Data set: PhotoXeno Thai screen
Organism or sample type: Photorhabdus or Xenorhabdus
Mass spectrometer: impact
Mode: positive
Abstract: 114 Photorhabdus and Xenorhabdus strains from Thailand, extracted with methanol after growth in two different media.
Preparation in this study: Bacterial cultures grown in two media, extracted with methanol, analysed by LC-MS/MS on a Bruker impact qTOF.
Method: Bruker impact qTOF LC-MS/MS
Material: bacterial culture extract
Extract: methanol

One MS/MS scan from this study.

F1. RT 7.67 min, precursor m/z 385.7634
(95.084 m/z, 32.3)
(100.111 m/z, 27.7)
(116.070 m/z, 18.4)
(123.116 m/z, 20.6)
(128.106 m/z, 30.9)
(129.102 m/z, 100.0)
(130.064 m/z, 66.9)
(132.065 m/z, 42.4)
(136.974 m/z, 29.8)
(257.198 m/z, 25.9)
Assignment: Low-mass fragments fit 116.070 C5H10NO2+, 100.111 C6H14N+.
